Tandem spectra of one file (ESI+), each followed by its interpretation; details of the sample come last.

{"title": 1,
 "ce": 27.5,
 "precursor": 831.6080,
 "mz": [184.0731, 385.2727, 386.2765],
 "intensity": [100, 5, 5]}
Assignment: Composition C49H85NO7P+; not identified further. Likely class: Glycerophospholipids. What was isolated is the M+1 isotope of that ion. The spectrum may be mixed. Eluted at 1221 s.

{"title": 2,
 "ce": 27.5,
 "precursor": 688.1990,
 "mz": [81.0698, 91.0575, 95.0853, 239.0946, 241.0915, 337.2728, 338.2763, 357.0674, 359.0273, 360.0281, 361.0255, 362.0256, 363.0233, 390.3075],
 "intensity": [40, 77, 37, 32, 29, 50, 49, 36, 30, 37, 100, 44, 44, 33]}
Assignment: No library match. Formula: undetermined. Small ions: 95.0853 C7H11+, 81.0698 C6H9+. The spectrum may be mixed. Eluted at 1212 s.

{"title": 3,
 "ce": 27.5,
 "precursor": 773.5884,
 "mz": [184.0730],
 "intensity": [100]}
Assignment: Ion formula probably C43H83NO8P+. The spectrum may be mixed. Eluted at 1224 s.

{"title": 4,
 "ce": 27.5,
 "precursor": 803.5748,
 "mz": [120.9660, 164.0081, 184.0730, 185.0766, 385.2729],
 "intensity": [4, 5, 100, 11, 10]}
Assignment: Ion formula probably C47H81NO7P+. The spectrum may be mixed. Eluted at 1225 s.

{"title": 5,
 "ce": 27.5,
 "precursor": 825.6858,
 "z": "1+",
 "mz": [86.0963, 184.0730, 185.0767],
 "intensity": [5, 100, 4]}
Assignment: A weak lead: SM 43:3;O2, C48H93N2O6P, [M+H]+. Eluted at 1218 s.
Assigned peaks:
86.0963: C5H12N+

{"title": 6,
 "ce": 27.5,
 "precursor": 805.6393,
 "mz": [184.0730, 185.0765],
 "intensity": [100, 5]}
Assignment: Ion formula probably C44H90N2O8P+. This ion alone may not settle the call. The spectrum may be mixed. Eluted at 1213 s.

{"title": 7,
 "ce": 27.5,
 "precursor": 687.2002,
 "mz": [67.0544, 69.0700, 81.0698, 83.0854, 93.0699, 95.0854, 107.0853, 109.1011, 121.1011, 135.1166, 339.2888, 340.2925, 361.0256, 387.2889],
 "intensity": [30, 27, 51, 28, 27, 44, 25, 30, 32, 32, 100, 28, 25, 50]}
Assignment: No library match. Formula: undetermined. Small ions: 135.1166 C10H15+, 121.1011 C9H13+, 109.1011 C8H13+, 107.0853 C8H11+, 95.0854 C7H11+, 93.0699 C7H9+, 83.0854 C6H11+, 81.0698 C6H9+, 69.0700 C5H9+, 67.0544 C5H7+. The spectrum may be mixed. Eluted at 1222 s.

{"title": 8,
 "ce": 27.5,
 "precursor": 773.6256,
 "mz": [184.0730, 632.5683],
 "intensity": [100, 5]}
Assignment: Probably PC O-36:2, C44H86NO7P, as [M+H]+. What was isolated is the M+1 isotope of that ion. The spectrum may be mixed. Eluted at 1214 s.

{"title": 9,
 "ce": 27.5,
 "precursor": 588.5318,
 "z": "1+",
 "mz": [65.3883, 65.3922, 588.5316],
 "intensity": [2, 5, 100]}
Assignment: Composition C36H71NNaO3+; not identified further. This ion alone may not settle the call. Eluted at 1226 s.

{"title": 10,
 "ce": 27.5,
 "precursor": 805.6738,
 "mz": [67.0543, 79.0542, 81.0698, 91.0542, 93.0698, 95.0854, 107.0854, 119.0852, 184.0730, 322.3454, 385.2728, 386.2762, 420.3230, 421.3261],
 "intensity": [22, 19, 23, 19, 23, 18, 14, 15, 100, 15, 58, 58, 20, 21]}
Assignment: Ion formula probably C45H94N2O7P+. A better scan would help confirm this. The spectrum may be mixed. Eluted at 1224 s.
Assigned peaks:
67.0543: C5H7+
79.0542: C6H7+
81.0698: C6H9+
91.0542: C7H7+
93.0698: C7H9+
95.0854: C7H11+
107.0854: C8H11+
119.0852: C9H11+
322.3454: C22H44N+
385.2728: C25H37O3+
420.3230: C22H47NO4P+

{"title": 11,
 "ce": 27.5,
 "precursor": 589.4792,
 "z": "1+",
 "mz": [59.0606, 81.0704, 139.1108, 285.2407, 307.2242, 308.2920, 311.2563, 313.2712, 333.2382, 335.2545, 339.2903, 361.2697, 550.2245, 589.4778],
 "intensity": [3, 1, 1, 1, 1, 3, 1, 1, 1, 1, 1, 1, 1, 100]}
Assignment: Composition C35H66NaO5+; not identified further. Eluted at 1219 s.

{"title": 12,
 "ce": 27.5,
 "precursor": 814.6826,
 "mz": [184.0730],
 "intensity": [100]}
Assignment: Probably SM 42:2;O2, C47H93N2O6P, as [M+H]+. What was isolated is the M+1 isotope of that ion. The spectrum may be mixed. Eluted at 1213 s.

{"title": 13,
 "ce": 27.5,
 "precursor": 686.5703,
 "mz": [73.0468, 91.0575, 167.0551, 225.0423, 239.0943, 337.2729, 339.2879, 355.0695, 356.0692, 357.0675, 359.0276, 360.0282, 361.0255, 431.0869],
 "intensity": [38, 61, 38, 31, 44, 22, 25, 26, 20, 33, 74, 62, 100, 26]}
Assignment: Ion formula probably C43H76NO5+. The spectrum may be mixed. Eluted at 1217 s.

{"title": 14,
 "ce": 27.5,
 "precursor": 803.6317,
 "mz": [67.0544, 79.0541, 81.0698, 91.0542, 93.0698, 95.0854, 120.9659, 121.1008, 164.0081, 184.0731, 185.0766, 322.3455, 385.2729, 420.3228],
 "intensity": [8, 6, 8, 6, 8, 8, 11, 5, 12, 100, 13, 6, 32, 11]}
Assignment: [M+H]+ of PC 37:1, C45H88NO8P. What was isolated is the M+1 isotope of that ion. The spectrum may be mixed. Eluted at 1229 s.

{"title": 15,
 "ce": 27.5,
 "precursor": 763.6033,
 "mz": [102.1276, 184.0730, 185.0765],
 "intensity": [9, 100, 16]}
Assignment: [M+H]+ of PC 34:0, C42H84NO8P. What was isolated is the M+1 isotope of that ion. Eluted at 1220 s.

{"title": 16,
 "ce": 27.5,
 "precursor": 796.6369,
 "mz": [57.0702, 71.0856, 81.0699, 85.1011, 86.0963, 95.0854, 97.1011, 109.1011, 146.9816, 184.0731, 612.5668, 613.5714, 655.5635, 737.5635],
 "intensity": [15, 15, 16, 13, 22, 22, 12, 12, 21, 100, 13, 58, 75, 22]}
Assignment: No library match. Formula: undetermined. Small ions: 109.1011 C8H13+, 97.1011 C7H13+, 95.0854 C7H11+, 86.0963 C5H12N+, 85.1011 C6H13+, 81.0699 C6H9+, 71.0856 C5H11+, 57.0702 C4H9+. The spectrum may be mixed. Eluted at 1221 s.

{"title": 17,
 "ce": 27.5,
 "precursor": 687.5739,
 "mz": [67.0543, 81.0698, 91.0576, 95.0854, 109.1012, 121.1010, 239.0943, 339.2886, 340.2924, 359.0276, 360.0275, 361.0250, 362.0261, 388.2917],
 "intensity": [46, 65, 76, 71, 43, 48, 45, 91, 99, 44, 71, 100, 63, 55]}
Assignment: Composition C43H76NO5+; not identified further. Likely class: Glycerolipids. What was isolated is the M+1 isotope of that ion. Eluted at 1220 s.

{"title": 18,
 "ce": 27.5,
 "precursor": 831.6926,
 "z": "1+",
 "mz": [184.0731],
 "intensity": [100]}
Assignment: Ion formula probably C47H96N2O7P+. This ion alone may not settle the call. Eluted at 1217 s.

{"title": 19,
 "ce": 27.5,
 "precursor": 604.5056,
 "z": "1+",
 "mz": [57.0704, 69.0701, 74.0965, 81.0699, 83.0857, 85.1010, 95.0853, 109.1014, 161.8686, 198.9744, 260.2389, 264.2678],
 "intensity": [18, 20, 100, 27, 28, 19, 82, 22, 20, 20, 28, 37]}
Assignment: A weak lead: Cer 36:1;O2, C36H71NO3, [M+K]+. This ion alone may not settle the call. Eluted at 1228 s.
Assigned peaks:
57.0704: C4H9+
69.0701: C5H9+
74.0965: C4H12N+
81.0699: C6H9+
83.0857: C6H11+
85.1010: C6H13+
95.0853: C7H11+
109.1014: C8H13+
264.2678: C18H34N+

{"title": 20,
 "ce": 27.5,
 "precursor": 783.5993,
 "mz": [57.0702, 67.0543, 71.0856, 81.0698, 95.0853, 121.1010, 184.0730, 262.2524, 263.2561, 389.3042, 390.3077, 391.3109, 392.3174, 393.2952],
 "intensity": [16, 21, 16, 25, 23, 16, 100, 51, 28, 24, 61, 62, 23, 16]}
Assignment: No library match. Formula: undetermined. Small ions: 121.1010 C9H13+, 95.0853 C7H11+, 81.0698 C6H9+, 71.0856 C5H11+, 67.0543 C5H7+, 57.0702 C4H9+. Eluted at 1225 s.

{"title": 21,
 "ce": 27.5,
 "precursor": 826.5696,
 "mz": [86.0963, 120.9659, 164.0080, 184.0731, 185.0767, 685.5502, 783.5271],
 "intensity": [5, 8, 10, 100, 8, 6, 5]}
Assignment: Ion formula probably C44H86KNO8P+. Likely class: Glycerophospholipids. This ion alone may not settle the call. Eluted at 1222 s.
Assigned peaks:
86.0963: C5H12N+
783.5271: C42H81KO8P+

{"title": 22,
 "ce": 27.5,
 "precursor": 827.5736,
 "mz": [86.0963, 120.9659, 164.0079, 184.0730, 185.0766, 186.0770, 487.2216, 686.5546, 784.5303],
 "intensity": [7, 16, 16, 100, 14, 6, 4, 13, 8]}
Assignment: Ion formula probably C47H82NNaO7P+. What was isolated is the M+1 isotope of that ion. Eluted at 1226 s.

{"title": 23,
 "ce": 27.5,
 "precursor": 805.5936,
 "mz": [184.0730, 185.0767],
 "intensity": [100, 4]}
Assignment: Composition C47H83NO7P+; not identified further. Likely class: Glycerophospholipids. What was isolated is the M+1 isotope of that ion. The spectrum may be mixed. Eluted at 1219 s.

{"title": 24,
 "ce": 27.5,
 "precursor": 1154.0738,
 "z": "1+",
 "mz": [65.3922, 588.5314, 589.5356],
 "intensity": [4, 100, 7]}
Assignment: Composition C72H142N2NaO6+; not identified further. This ion alone may not settle the call. Much of the strong signal is not assigned to this ion. Eluted at 1228 s.

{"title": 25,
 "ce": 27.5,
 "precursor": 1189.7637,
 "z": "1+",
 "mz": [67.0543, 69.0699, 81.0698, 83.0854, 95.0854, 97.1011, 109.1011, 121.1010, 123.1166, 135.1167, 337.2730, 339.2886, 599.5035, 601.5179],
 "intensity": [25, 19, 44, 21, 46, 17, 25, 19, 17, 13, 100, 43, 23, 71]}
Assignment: Likely formula C63H114O16P2 ([M+H]+, ion C63H115O16P2+). Likely class: Glycerophospholipids. Eluted at 1213 s.
Assigned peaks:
67.0543: C5H7+
69.0699: C5H9+
81.0698: C6H9+
83.0854: C6H11+
95.0854: C7H11+
97.1011: C7H13+
109.1011: C8H13+
121.1010: C9H13+
123.1166: C9H15+
135.1167: C10H15+
337.2730: C21H37O3+
339.2886: C21H39O3+
Chance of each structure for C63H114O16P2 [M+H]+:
CCCCCC=CCC=CCCCCCCCC(=O)OCC(O)COP(=O)(O)OCC(O)COP(=O)(O)OCC(COC(=O)CCCCCCCC=CCC=CCCCCC)OC(=O)CCCCCCCC=CCCCCCCCC 0.30
other 0.70

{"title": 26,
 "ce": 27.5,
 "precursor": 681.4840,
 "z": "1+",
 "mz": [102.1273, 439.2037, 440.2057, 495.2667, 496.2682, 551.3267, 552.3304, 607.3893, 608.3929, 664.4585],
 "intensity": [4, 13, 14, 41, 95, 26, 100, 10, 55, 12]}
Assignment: Composition C41H70KO5+; not identified further. This ion alone may not settle the call. Much of the strong signal is not assigned to this ion. Eluted at 1216 s.

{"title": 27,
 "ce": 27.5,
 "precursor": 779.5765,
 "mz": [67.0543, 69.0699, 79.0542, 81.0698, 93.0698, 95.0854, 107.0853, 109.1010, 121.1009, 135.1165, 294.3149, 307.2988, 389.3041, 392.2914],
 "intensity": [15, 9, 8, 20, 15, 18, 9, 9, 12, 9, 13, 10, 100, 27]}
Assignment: Composition C45H81NO7P+; not identified further. Likely class: Glycerophospholipids. What was isolated is the M+1 isotope of that ion. Eluted at 1227 s.

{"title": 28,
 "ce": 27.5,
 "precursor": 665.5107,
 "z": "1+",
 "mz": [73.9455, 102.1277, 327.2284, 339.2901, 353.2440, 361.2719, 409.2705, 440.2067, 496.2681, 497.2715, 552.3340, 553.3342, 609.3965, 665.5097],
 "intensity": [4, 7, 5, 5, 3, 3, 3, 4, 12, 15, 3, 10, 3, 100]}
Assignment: Composition C41H70NaO5+; not identified further. This ion alone may not settle the call. Eluted at 1215 s.

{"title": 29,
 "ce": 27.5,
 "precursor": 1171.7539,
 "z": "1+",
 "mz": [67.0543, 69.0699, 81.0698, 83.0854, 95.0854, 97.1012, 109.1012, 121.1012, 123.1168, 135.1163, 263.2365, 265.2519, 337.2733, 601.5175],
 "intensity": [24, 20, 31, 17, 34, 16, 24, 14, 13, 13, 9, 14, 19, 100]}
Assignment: Ion formula probably C63H113O15P2+. This ion alone may not settle the call. Eluted at 1221 s.
Assigned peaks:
67.0543: C5H7+
69.0699: C5H9+
81.0698: C6H9+
83.0854: C6H11+
95.0854: C7H11+
97.1012: C7H13+
109.1012: C8H13+
121.1012: C9H13+
123.1168: C9H15+
135.1163: C10H15+
263.2365: C18H31O+
265.2519: C18H33O+
337.2733: C21H37O3+

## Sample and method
Instrument: Thermo Q Exactive Orbitrap
Study design: Heart lipidomics of wild type and CHCHD10 S55L heterozygous knock-in mice fed a control or high fat diet from in utero until 75 days. The study tests how high fat diet alters the heart lipid profile in mutant versus wild type mice.
Run type: pooled QC
Method: positive mode
This injection: chromatography: Reversed phase; Imtakt Cadenza CD-C18 (150 x 2.1mm, 3um); sample source: Heart; treatment: High Fat Diet
Project: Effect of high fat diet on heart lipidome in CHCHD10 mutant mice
